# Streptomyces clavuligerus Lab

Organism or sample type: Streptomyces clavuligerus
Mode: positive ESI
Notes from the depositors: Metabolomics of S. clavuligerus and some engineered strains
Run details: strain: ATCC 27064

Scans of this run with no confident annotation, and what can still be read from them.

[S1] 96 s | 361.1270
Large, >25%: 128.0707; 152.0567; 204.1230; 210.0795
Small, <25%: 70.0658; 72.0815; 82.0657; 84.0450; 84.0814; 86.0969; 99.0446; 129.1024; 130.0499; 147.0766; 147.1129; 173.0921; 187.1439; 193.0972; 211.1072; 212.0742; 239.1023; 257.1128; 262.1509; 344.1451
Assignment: Low-mass fragments fit 173.0921 C7H13N2O3+, 147.1129 C6H15N2O2+, 130.0499 C5H8NO3+, 129.1024 C6H13N2O+, 128.0707 C6H10NO2+, 86.0969 C5H12N+, 84.0814 C5H10N+, 84.0450 C4H6NO+, 82.0657 C5H8N+.

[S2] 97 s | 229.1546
Large, >25%: 142.0863 [C7H12NO2+]; 229.1542 [C11H21N2O3+ (precursor)]
Small, <25%: 70.0658 [C4H8N+]; 72.0814 [C4H10N+]; 82.0657 [C5H8N+]; 84.0813 [C5H10N+]; 86.0969 [C5H12N+]; 100.0761 [C5H10NO+]; 112.0872; 114.0552 [C5H8NO2+]; 114.0916 [C6H12NO+]; 121.0844; 124.0758 [C7H10NO+]; 128.0707 [C6H10NO2+]; 150.9508; 170.0808 [C8H12NO3+]; 170.0928; 183.1125 [C9H15N2O2+]; 184.1083; 212.1030
Assignment: [M]+ of C11H21N2O3; a weak lead is Tmap, CC(C(=O)N1CCCC1C(=O)[O-])[N+](C)(C)C or something close to it. Likely class: Carboxylic acids and derivatives.
Chance of each structure for C11H20N2O3 [M]+: 0.39 Tmap, CC(C(=O)N1CCCC1C(=O)[O-])[N+](C)(C)C; 0.61 none of these

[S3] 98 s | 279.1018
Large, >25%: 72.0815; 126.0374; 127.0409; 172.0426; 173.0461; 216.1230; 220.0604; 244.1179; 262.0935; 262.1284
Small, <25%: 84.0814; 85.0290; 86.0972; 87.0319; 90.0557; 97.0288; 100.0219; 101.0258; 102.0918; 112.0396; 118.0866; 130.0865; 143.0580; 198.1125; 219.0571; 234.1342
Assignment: Low-mass fragments fit 130.0865 C6H12NO2+, 118.0866 C5H12NO2+, 102.0918 C5H12NO+, 97.0288 C5H5O2+, 84.0814 C5H10N+.

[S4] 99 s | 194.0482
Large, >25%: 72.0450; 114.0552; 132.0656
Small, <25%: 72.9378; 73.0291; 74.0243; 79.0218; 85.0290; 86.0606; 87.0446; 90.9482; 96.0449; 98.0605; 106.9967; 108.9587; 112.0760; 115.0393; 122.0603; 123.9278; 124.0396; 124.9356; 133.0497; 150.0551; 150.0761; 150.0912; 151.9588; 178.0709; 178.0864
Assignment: Low-mass fragments fit 133.0497 C5H9O4+, 132.0656 C5H10NO3+, 115.0393 C5H7O3+, 114.0552 C5H8NO2+, 112.0760 C6H10NO+, 98.0605 C5H8NO+, 87.0446 C4H7O2+, 86.0606 C4H8NO+, 85.0290 C4H5O2+.

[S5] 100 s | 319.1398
Large, >25%: 70.0658 [C4H8N+]; 110.0716 [C5H8N3+]; 111.0750
Small, <25%: 71.0499 [C4H7O+]; 72.0815 [C4H10N+]; 74.0606 [C3H8NO+]; 83.0609 [C4H7N2+]; 84.0450 [C4H6NO+]; 84.0813 [C5H10N+]; 93.0454 [C5H5N2+]; 102.0553 [C4H8NO2+]; 111.0684; 116.0710 [C5H10NO2+]; 124.0758 [C7H10NO+]; 128.0708 [C6H10NO2+]; 130.0862 [C6H12NO2+]; 140.0708 [C7H10NO2+]; 147.1128; 152.0706 [C8H10NO2+]; 156.0771 [C6H10N3O2+]; 173.0920 [C7H13N2O3+]; 187.1083 [C8H15N2O3+]; 200.0911 [C9H14NO4+]; 203.1032 [C8H15N2O4+]; 219.0796 [C14H9N3+•]; 231.0967; 274.1371; 302.1330
Assignment: [M+H]+ of C15H18N4O4; a weak lead is histidyltyrosine, NC(Cc1cnc[nH]1)C(=O)NC(Cc1ccc(O)cc1)C(=O)O or something close to it. Likely class: Carboxylic acids and derivatives.

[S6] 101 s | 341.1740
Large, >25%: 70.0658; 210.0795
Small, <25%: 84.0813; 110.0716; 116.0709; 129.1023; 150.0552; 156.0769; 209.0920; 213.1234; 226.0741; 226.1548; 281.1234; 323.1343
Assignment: Low-mass fragments fit 156.0769 C6H10N3O2+, 129.1023 C6H13N2O+, 116.0709 C5H10NO2+, 110.0716 C5H8N3+, 84.0813 C5H10N+.

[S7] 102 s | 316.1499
Large, >25%: 70.0658 [C4H8N+]; 245.1130 [C10H17N2O5+]
Small, <25%: 84.0449 [C4H6NO+]; 90.0554 [C3H8NO2+]; 141.1022 [C7H13N2O+]; 148.0603 [C5H10NO4+]; 169.0971 [C8H13N2O2+]; 181.0969 [C9H13N2O2+]; 209.0919 [C10H13N2O3+]; 316.1498 [C13H22N3O6+ (precursor)]
Assignment: [M+H]+ of C13H21N3O6; a weak lead is Ala-Pro-Glu, CC(N)C(=O)N1CCCC1C(=O)NC(CCC(=O)O)C(=O)O or something close to it. Likely class: Polypeptides.
Chance of each structure for C13H21N3O6 [M+H]+: 0.67 Ala-Pro-Glu, CC(N)C(=O)N1CCCC1C(=O)NC(CCC(=O)O)C(=O)O; 0.33 none of these

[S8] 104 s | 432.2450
Large, >25%: 84.0813 [C5H10N+]; 129.1024 [C6H13N2O+]; 204.1229 [C9H18NO4+]; 229.1296 [C9H17N4O3+]
Small, <25%: 70.0658 [C4H8N+]; 72.0814 [C4H10N+]; 84.0449 [C4H6NO+]; 86.0969 [C5H12N+]; 99.0445 [C5H7O2+]; 112.0872 [C5H10N3+]; 128.0706 [C6H10NO2+]; 130.0500 [C5H8NO3+]; 130.0864 [C6H12NO2+]; 143.1179 [C7H15N2O+]; 147.0764 [C5H11N2O3+]; 147.1127 [C6H15N2O2+]; 159.1127 [C7H15N2O2+]; 187.1077 [C8H15N2O3+]; 212.1029 [C9H14N3O3+]; 217.1181 [C9H17N2O4+]; 226.0742; 246.1812 [C11H24N3O3+]; 260.1967 [C12H26N3O3+]; 432.2461 [C18H34N5O7+ (precursor)]
Assignment: Ion formula probably C18H34N5O7+. This spectrum alone may not be enough to confirm it.

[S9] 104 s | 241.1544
Large, >25%: 70.0658 [C4H8N+]; 72.0814 [C4H10N+]; 84.0813 [C5H10N+]; 86.0969 [C5H12N+]; 95.0608 [C5H7N2+]; 126.0663; 127.0701; 154.1060; 183.1125 [C9H15N2O2+]; 225.1231 [C11H17N2O3+]
Small, <25%: 71.0498 [C4H7O+]; 82.0657 [C5H8N+]; 83.0609 [C4H7N2+]; 84.9602; 89.0424; 98.0605 [C5H8NO+]; 110.0716; 112.0872; 124.0870; 128.0708; 130.0864 [C6H12NO2+]; 136.0869; 137.0709 [C7H9N2O+]; 153.1022 [C8H13N2O+]; 175.1190; 197.1032; 197.1283 [C10H17N2O2+]; 225.0976
Assignment: Ion formula probably C12H21N2O3+. This scan alone may not settle the call.

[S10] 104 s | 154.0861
Large, >25%: 110.0715; 138.0549 [C7H8NO2+]; 138.1023
Small, <25%: 70.0657 [C4H8N+]; 83.0609; 95.0608; 96.0448 [C5H6NO+]; 97.0288 [C5H5O2+]; 110.0965 [C7H12N+]; 114.0551 [C5H8NO2+]; 124.0394 [C6H6NO2+]; 126.0550 [C6H8NO2+]; 139.0755; 141.0644
Assignment: Likely formula C8H11NO2 ([M+H]+, ion C8H12NO2+).
Chance of each structure: 0.08 2,5-Dimethyl-1,4-benzoquinone, CC1=CC(=O)C(C)=CC1=O as [M+NH4]+; 0.05 3,4-dimethoxyaniline, COc1ccc(N)cc1OC as [M+H]+; 0.04 2,4-dimethoxyaniline, COc1ccc(N)c(OC)c1 as [M+H]+; 0.83 none of these

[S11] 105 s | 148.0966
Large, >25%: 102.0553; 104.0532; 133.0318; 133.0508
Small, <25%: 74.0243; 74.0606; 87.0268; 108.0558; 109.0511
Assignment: Ion formula C6H14NO3+; adduct and structure open. Some main peaks are unassigned, so the spectrum may be mixed.

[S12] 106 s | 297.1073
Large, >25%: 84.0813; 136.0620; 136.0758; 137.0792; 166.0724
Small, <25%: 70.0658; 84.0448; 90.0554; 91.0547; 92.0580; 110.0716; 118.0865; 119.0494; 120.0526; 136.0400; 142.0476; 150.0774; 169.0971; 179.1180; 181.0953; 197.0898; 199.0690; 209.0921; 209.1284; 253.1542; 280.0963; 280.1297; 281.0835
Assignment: Likely formula C13H16N2O6 ([M+H]+, ion C13H17N2O6+).

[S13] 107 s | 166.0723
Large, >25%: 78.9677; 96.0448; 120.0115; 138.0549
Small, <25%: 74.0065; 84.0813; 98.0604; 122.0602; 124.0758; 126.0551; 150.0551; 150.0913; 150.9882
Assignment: Low-mass fragments fit 138.0549 C7H8NO2+, 126.0551 C6H8NO2+, 124.0758 C7H10NO+, 122.0602 C7H8NO+, 98.0604 C5H8NO+, 96.0448 C5H6NO+.

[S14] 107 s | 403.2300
Large, >25%: 70.0658 [C4H8N+]; 86.0969 [C5H12N+]; 175.1189 [C6H15N4O2+]; 201.1233 [C9H17N2O3+]; 288.2027 [C12H26N5O3+]; 403.2299 [C16H31N6O6+ (precursor)]
Small, <25%: 72.0815 [C4H10N+]; 88.0399 [C3H6NO2+]; 112.0872 [C5H10N3+]; 115.0869 [C5H11N2O+]; 116.0708 [C5H10NO2+]; 130.0975 [C5H12N3O+]; 141.1021 [C7H13N2O+]; 156.1019 [C8H14NO2+]; 156.1134 [C7H14N3O+]; 157.1082; 158.0924 [C6H12N3O2+]; 183.1127 [C9H15N2O2+]; 245.1128 [C10H17N2O5+]; 271.1763 [C12H23N4O3+]
Assignment: [M+H]+ of C16H30N6O6; a weak lead is aspartylleucylarginine, CC(C)CC(NC(=O)C(N)CC(=O)O)C(=O)NC(CCCN=C(N)N)C(=O)O or something close to it. Likely class: Polypeptides.
Chance of each structure for C16H30N6O6 [M+H]+: 0.29 aspartylleucylarginine, CC(C)CC(NC(=O)C(N)CC(=O)O)C(=O)NC(CCCN=C(N)N)C(=O)O; 0.10 Asp-Ile-Arg, CCC(C)C(NC(=O)C(N)CC(=O)O)C(=O)NC(CCCN=C(N)N)C(=O)O; 0.61 none of these

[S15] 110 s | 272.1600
Large, >25%: 70.0658 [C4H8N+]; 72.0815 [C4H10N+]; 171.1492 [C9H19N2O+]
Small, <25%: 74.0607 [C3H8NO+]; 84.0814 [C5H10N+]; 86.0606 [C4H8NO+]; 116.0708 [C5H10NO2+]; 126.0663 [C5H8N3O+]; 128.0708 [C6H10NO2+]; 142.0974 [C6H12N3O+]; 145.0971 [C6H13N2O2+]; 158.0923 [C6H12N3O2+]; 173.0921 [C7H13N2O3+]; 175.1069; 175.1189; 199.0712 [C8H11N2O4+]; 199.1441 [C10H19N2O2+]; 242.0848
Assignment: Ion formula probably C12H22N3O4+. This spectrum alone may not be enough to confirm it.

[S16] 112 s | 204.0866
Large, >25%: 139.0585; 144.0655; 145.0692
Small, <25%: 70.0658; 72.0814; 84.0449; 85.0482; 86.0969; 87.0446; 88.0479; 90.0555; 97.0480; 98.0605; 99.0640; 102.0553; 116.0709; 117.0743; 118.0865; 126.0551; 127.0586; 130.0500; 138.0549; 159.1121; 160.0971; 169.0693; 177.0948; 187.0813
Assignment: Likely formula C8H13NO5 ([M+H]+, ion C8H14NO5+). Some main peaks are unassigned, so the spectrum may be mixed.

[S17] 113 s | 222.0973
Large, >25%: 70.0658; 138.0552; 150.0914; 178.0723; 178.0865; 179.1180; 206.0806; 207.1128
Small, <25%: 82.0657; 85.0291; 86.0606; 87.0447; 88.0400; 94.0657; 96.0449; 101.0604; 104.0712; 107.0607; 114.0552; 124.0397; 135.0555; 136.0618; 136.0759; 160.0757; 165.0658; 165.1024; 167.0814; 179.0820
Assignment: Ion formula C8H16NO6+; adduct and structure open. This ion alone may not settle the call. Some main peaks are unassigned, so the spectrum may be mixed.

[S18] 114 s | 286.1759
Large, >25%: 70.0658 [C4H8N+]; 187.1077 [C8H15N2O3+]
Small, <25%: 72.0814 [C4H10N+]; 110.0603 [C6H8NO+]; 169.1335 [C9H17N2O+]; 197.1284 [C10H17N2O2+]; 286.1758 [C13H24N3O4+ (precursor)]
Assignment: [M+H]+ of C13H23N3O4; a weak lead is Val-Pro-Ala, CC(NC(=O)C1CCCN1C(=O)C(N)C(C)C)C(=O)O or something close to it.

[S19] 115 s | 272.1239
Large, >25%: 70.0658 [C4H8N+]; 126.0664 [C5H8N3O+]; 127.0702; 173.0921 [C7H13N2O3+]; 174.0958
Small, <25%: 71.0691; 72.0814 [C4H10N+]; 73.0847; 125.0711 [C6H9N2O+]; 135.0554 [C7H7N2O+]; 153.0658 [C7H9N2O2+]; 167.0815 [C8H11N2O2+]; 168.0766 [C7H10N3O2+]; 177.0659 [C9H9N2O2+]; 181.0608 [C8H9N2O3+]; 191.1178; 195.0765 [C9H11N2O3+]; 209.0921 [C10H13N2O3+]; 213.0869 [C9H13N2O4+]; 227.0659 [C9H11N2O5+]; 238.0822 [C10H12N3O4+]; 241.0817 [C10H13N2O5+]; 255.0980 [C11H15N2O5+]; 256.0923 [C10H14N3O5+]
Assignment: Likely formula C11H17N3O5 ([M+H]+, ion C11H18N3O5+). This scan alone may not settle the call.
